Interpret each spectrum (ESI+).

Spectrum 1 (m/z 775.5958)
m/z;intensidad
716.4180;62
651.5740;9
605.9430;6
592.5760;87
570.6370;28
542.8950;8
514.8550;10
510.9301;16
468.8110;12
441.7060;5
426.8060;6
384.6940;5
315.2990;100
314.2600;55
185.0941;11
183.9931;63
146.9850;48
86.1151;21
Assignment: Probably PC 34:2, C42H80NO8P, as [M+NH4]+. RT 34.2 min.
Annotated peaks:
  315.2990: C18H39N2O2+
  185.0941: C6H18O4P+

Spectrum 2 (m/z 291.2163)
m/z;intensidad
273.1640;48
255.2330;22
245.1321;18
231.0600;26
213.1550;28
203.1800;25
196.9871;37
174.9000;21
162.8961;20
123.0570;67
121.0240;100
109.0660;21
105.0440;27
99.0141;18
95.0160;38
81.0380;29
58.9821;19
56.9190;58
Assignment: Not annotated. RT 34.2 min.

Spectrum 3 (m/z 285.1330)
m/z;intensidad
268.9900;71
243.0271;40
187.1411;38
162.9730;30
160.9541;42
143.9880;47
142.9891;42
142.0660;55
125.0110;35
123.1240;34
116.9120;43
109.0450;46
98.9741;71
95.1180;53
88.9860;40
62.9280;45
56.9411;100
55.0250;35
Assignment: Not annotated. RT 34.2 min.

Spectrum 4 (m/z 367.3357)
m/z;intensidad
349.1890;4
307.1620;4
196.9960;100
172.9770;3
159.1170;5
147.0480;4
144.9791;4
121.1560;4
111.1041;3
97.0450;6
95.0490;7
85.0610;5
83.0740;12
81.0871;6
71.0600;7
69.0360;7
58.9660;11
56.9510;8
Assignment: No confident match or formula. RT 34.2 min.

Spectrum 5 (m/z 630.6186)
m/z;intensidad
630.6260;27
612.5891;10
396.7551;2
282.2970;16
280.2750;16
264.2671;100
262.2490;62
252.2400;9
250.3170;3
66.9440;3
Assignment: Ion formula probably C42H80NO2+. RT 34.2 min.
Annotated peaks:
  264.2671: C18H34N+

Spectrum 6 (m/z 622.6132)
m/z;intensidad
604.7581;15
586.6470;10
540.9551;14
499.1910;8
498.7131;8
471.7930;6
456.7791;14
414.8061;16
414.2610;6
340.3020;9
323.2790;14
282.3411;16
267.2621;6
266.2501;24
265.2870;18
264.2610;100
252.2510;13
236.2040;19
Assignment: Ion formula probably C40H80NO3+. Some main peaks are unassigned, so the spectrum may be mixed. RT 34.2 min.

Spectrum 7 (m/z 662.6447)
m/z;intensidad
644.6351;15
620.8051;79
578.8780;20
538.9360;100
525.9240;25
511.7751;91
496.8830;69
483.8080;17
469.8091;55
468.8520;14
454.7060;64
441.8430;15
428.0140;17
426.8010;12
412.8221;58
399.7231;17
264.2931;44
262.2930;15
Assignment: Composition C43H84NO3+; not identified further. This scan alone may not settle the call. Some main peaks are unassigned, so the spectrum may be mixed. RT 34.2 min.

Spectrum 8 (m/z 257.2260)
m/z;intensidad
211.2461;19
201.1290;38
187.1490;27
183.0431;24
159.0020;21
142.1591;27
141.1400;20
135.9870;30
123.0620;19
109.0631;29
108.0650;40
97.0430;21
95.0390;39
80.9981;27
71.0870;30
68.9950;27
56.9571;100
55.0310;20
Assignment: No confident match or formula. RT 34.2 min.

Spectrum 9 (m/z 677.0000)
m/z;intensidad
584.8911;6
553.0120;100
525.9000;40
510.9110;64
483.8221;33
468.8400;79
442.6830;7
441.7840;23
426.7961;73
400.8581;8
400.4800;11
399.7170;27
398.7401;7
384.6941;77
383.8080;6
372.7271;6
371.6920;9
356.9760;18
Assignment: Reads as inorganic or metal-containing ion. RT 34.2 min.

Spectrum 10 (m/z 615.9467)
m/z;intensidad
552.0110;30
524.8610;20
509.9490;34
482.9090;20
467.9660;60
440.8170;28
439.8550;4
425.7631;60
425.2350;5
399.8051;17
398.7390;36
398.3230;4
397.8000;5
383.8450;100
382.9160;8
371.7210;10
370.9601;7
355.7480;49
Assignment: Reads as inorganic or metal-containing ion. RT 34.2 min.

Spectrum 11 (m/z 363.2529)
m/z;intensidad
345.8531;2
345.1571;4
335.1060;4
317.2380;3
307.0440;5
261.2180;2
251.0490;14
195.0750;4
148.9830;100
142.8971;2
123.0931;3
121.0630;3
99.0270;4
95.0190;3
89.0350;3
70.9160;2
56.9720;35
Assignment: Ion formula probably C22H35O4+. Some main peaks are unassigned, so the spectrum may be mixed. RT 34.2 min.

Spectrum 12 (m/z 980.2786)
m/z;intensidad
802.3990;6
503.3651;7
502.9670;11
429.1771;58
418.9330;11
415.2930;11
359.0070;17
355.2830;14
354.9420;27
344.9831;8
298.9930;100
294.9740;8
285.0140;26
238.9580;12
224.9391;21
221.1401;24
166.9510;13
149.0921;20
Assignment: Reads as siloxane background ion. This scan alone may not settle the call. RT 34.2 min.

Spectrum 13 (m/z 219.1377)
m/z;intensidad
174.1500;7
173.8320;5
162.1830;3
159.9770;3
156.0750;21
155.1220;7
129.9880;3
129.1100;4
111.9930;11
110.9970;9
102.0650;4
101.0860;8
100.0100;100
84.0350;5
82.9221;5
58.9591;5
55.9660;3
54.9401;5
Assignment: Ion formula probably C14H19O2+. This scan alone may not settle the call. Some main peaks are unassigned, so the spectrum may be mixed. RT 34.2 min.

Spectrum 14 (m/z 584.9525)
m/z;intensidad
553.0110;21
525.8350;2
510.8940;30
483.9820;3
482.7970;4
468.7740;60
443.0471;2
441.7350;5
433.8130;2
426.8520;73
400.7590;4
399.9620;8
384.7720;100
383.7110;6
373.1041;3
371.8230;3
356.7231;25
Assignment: Reads as inorganic or metal-containing ion. RT 34.2 min.

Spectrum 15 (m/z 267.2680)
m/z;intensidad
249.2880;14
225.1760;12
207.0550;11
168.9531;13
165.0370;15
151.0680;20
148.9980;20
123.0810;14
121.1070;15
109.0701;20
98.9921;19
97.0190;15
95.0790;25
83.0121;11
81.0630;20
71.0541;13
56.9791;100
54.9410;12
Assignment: No confident match or formula. RT 34.2 min.

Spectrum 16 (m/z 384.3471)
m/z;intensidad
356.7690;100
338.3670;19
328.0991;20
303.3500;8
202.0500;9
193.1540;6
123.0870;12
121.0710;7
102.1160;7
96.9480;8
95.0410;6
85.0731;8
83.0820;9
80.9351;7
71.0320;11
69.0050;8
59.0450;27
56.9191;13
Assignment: Ion formula probably C23H46NO3+. Some main peaks are unassigned, so the spectrum may be mixed. RT 34.2 min.

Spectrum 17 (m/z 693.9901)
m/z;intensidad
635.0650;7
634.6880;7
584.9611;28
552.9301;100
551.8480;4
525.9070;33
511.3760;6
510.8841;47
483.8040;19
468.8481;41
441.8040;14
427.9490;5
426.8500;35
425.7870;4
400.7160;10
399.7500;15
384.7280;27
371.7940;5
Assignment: Reads as inorganic or metal-containing ion. RT 34.2 min.

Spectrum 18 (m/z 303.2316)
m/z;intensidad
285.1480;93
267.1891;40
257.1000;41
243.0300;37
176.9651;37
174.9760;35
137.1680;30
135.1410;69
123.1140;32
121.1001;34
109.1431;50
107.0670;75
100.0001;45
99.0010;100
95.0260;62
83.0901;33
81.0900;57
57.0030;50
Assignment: Ion formula probably C20H31O2+. Some main peaks are unassigned, so the spectrum may be mixed. RT 34.2 min.

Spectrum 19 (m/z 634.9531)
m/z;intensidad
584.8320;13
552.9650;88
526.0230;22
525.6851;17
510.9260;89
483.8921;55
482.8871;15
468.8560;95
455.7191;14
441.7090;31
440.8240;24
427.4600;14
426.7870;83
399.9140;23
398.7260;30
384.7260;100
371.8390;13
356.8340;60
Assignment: Reads as inorganic or metal-containing ion. RT 34.2 min.

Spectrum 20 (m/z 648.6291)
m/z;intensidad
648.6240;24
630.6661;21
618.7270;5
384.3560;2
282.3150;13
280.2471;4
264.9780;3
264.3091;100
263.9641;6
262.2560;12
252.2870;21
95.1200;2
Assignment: Ion formula probably C42H82NO3+. Another ion of the same compound would help confirm this. Some main peaks are unassigned, so the spectrum may be mixed. RT 34.2 min.

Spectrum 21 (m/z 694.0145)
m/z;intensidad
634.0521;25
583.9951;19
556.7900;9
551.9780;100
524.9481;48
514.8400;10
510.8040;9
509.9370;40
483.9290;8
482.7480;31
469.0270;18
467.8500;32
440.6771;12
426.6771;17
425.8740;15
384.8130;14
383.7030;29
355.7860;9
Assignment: Reads as inorganic or metal-containing ion. RT 34.2 min.

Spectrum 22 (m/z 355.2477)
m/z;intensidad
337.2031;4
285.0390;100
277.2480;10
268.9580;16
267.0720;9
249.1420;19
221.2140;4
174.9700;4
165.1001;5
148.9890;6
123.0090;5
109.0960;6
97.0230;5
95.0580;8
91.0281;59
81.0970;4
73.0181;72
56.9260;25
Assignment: Ion formula probably C20H35O5+. Another ion of the same compound would help confirm this. Some main peaks are unassigned, so the spectrum may be mixed. RT 34.2 min.

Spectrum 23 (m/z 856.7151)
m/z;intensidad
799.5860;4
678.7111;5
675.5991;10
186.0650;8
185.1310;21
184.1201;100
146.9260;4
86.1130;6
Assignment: Ion formula probably C50H99NO7P+. This scan alone may not settle the call. Some main peaks are unassigned, so the spectrum may be mixed. RT 34.2 min.

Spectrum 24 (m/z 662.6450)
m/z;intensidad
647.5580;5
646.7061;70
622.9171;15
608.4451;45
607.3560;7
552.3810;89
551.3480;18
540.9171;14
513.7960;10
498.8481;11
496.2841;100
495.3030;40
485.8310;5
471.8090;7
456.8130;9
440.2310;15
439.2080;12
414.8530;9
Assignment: Composition C43H84NO3+; not identified further. This scan alone may not settle the call. Some main peaks are unassigned, so the spectrum may be mixed. RT 34.2 min.

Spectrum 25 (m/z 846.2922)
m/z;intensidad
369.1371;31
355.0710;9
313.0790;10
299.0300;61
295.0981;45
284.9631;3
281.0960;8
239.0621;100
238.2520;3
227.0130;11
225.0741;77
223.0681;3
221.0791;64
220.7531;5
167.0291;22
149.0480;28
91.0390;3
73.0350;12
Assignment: Reads as siloxane background ion. This scan alone may not settle the call. RT 34.2 min.

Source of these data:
Organism: Homo sapiens
MS platform: Orbitrap Eclipse
Preparation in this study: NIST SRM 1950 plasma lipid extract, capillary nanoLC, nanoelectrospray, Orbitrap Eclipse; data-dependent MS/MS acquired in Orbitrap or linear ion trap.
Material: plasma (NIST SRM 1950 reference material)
Method: MS/MS in quadrupole linear ion trap
Dataset: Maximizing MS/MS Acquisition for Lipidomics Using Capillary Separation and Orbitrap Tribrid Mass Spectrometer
Tags: lipidomics, nanoLC, tribrid instrument
